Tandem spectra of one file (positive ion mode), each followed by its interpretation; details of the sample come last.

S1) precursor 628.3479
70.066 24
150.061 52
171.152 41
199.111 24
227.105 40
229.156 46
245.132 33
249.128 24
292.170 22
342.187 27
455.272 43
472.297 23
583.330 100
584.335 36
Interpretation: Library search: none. No formula scored well. RT 4.7 min.

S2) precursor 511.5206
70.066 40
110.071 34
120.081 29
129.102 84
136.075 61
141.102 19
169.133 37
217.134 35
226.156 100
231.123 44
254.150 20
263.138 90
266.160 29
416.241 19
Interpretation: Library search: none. No formula scored well. By mass alone: 141.102 C7H13N2O+, 129.102 C6H13N2O+, 120.081 C8H10N+, 110.071 C5H8N3+, 70.066 C4H8N+. RT 3.9 min.

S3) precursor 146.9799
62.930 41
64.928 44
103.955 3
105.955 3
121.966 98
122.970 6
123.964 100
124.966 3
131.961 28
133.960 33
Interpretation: Reads as inorganic or metal-containing ion. RT 13.1 min.

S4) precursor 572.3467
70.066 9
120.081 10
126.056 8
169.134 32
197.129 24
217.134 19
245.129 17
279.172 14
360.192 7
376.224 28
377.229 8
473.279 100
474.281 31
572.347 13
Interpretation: [M+H]+ of C30H45N5O6; a weak lead is CC(C)CC(NC(=O)C(Cc1ccccc1)NC(=O)C1CCCN1C(=O)C1CCCN1C(=O)C(N)C(C)C)C(=O)O or something close to it. RT 4.4 min.
Peak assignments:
572.347 = precursor
376.224 = C20H30N3O4+
360.192 = C19H26N3O4+
279.172 = C15H23N2O3+
245.129 = C14H17N2O2+
217.134 = C13H17N2O+
197.129 = C10H17N2O2+
169.134 = C9H17N2O+
126.056 = C6H8NO2+
120.081 = C8H10N+
70.066 = C4H8N+
Chance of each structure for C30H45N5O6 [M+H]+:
0.60 CC(C)CC(NC(=O)C(Cc1ccccc1)NC(=O)C1CCCN1C(=O)C1CCCN1C(=O)C(N)C(C)C)C(=O)O
0.40 something else

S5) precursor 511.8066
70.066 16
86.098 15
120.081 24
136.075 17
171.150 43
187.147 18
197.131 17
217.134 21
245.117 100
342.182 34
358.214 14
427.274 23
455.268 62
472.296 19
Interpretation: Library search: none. No formula scored well. By mass alone: 120.081 C8H10N+. RT 4.3 min.

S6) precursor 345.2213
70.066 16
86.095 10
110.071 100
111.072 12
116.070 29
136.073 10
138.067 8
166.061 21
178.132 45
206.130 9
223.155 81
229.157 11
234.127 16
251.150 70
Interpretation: Reads as magnesium adduct ion (MgC13H34N2O5Na+). RT 4.2 min.

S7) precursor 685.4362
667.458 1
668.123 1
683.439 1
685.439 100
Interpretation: Ion formula C42H63NaO4P+; adduct and structure open. Another ion of the same compound would help confirm this. RT 11.8 min.

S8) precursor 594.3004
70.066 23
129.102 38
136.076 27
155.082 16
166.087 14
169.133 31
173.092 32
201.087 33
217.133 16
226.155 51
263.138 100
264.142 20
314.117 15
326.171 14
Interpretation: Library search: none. Formula candidates: C33H44N3O5S+ 0.39. By mass alone: 173.092 C7H13N2O3+, 136.076 C8H10NO+, 129.102 C6H13N2O+, 70.066 C4H8N+. RT 4.0 min.

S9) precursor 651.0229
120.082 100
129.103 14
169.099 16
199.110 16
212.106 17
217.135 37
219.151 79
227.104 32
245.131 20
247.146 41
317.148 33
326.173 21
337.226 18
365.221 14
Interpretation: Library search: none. No formula scored well. By mass alone: 129.103 C6H13N2O+. RT 4.5 min.

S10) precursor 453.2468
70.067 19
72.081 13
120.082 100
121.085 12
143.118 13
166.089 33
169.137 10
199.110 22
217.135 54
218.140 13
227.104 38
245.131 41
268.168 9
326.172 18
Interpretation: Likely formula C23H34N4O4 ([M+Na]+, ion C23H34N4NaO4+). Another ion of the same compound would help confirm this. RT 4.6 min.
Peak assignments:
326.172 = C18H25NNaO3+
268.168 = C16H23NNaO+
227.104 = C13H16NaO2+
143.118 = C7H15N2O+
120.082 = C8H10N+
72.081 = C4H10N+

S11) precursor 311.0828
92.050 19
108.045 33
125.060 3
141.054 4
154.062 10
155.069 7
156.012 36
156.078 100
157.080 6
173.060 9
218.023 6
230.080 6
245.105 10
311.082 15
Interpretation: [M+H]+ of C12H14N4O4S, probably Sulfadimethoxine, COc1cc(NS(=O)(=O)c2ccc(N)cc2)nc(OC)n1. Class: Benzene and substituted derivatives. RT 4.4 min.
Peak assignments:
311.082 = precursor
218.023 = C6H8N3O4S+ (piece *S(=O)(=O)Nc1cc(OC)nc(OC)n1)
156.078 = C6H10N3O2+ (piece *Nc1cc(OC)nc(OC)n1)
156.012 = C6H6NO2S+ (piece *S(=O)(=O)c1ccc(N)cc1)
154.062 = C8H10O3+•
108.045 = C6H6NO+
92.050 = C6H6N+ (piece *c1ccc(N)cc1)
Chance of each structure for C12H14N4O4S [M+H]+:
0.79 Sulfadimethoxine, COc1cc(NS(=O)(=O)c2ccc(N)cc2)nc(OC)n1
0.09 sulphamoprine, COc1cc(OC)nc(NS(=O)(=O)c2ccc(N)cc2)n1
0.05 Sulfadoxine, COc1ncnc(NS(=O)(=O)c2ccc(N)cc2)c1OC
0.07 something else

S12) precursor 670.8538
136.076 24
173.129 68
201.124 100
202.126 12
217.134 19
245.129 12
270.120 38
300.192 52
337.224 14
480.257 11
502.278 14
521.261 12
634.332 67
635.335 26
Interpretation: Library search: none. No formula scored well. By mass alone: 173.129 C8H17N2O2+, 136.076 C8H10NO+. RT 4.3 min.

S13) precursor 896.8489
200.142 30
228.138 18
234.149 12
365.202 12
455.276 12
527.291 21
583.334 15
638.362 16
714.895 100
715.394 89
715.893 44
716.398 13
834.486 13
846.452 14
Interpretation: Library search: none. No formula scored well. RT 5.0 min.

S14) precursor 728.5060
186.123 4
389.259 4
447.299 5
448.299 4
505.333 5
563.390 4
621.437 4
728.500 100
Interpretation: A weak lead: PC 32:4, C40H72NO8P, [M+H]+. What was isolated is the M+2 isotope of that ion. RT 9.7 min.

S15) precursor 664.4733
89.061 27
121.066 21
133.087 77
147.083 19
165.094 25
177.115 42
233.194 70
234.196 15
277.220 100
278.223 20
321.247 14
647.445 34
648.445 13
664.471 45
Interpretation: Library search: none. No formula scored well. Mass differences fit NH3 to 647.445. RT 7.2 min.

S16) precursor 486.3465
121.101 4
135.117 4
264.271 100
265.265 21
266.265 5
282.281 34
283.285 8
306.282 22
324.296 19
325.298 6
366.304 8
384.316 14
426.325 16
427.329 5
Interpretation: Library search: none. No formula scored well. Mass differences fit C2H4O2 to 426.325, C6H12O6 to 306.282. RT 8.9 min.

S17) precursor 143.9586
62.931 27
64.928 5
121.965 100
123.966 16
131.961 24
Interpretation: Reads as inorganic or metal-containing ion. RT 12.9 min.

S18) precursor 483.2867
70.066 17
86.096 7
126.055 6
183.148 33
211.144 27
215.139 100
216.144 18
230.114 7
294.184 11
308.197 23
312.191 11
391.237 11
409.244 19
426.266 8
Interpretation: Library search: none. No formula scored well. By mass alone: 126.055 C6H8NO2+, 86.096 C5H12N+. RT 4.0 min.

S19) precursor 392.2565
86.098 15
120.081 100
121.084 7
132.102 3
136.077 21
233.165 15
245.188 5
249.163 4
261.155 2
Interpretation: [M+H]+ of C21H33N3O4; a weak lead is Phe-Leu-Ile, CCC(C)C(NC(=O)C(CC(C)C)NC(=O)C(N)Cc1ccccc1)C(=O)O or something close to it. Class: Polypeptides. RT 4.3 min.
Peak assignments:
249.163 = C19H21+
233.165 = C14H21N2O+
120.081 = C8H10N+

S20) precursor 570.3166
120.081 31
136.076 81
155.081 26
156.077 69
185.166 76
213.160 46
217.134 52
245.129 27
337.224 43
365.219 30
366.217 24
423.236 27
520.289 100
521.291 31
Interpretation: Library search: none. No formula scored well. By mass alone: 155.081 C7H11N2O2+, 136.076 C8H10NO+, 120.081 C8H10N+. RT 4.3 min.

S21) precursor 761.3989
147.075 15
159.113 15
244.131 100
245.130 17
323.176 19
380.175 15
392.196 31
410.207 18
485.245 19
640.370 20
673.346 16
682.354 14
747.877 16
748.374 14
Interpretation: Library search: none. No formula scored well. By mass alone: 159.113 C7H15N2O2+. RT 4.5 min.

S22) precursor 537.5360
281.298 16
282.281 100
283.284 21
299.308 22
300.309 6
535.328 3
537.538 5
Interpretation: Best ion formula, uncertain: C34H69N2O2+. This scan alone may not settle the call. RT 12.0 min.

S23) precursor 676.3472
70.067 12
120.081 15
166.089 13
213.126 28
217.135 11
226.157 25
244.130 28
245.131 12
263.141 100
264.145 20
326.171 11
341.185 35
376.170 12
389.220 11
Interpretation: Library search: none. No formula scored well. By mass alone: 120.081 C8H10N+. RT 4.5 min.

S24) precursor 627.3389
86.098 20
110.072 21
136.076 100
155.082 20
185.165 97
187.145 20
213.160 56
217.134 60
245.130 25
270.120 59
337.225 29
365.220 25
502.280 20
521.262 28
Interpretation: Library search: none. No formula scored well. By mass alone: 136.076 C8H10NO+. RT 4.2 min.

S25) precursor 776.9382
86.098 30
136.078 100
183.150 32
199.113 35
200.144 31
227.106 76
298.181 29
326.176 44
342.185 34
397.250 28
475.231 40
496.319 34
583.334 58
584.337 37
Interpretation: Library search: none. No formula scored well. RT 5.0 min.

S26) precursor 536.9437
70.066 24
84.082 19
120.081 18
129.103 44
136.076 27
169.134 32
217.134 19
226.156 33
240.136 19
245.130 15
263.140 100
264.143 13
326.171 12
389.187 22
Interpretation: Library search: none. No formula scored well. By mass alone: 136.076 C8H10NO+, 129.103 C6H13N2O+, 120.081 C8H10N+. RT 4.2 min.

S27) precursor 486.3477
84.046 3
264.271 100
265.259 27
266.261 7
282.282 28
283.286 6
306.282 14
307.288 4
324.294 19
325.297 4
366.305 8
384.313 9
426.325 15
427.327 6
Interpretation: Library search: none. No formula scored well. Mass differences fit C2H4O2 to 426.325, C6H10O5 to 324.294. RT 8.9 min.

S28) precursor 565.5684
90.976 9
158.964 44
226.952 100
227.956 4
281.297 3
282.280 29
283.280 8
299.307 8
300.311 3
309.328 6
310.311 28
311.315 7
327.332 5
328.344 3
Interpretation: Best ion formula, uncertain: C36H73N2O2+. This scan alone may not settle the call. Much of the strong signal is not assigned to this ion. RT 13.1 min.

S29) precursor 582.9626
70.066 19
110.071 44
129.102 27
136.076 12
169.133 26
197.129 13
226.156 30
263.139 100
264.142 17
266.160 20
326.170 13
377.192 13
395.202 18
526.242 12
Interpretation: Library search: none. No formula scored well. By mass alone: 136.076 C8H10NO+, 129.102 C6H13N2O+, 110.071 C5H8N3+, 70.066 C4H8N+. RT 4.1 min.

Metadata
Source given for the study: food metagenome
Instrument: maXis
Method: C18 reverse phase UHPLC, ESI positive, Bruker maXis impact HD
Material: Cheese_cow_soft_not_bloomy
Setting: solid material, frozen
Extract: ethanol-water (19:1)
Project: GFOP - Food - Beverage - Data set 1
Tags: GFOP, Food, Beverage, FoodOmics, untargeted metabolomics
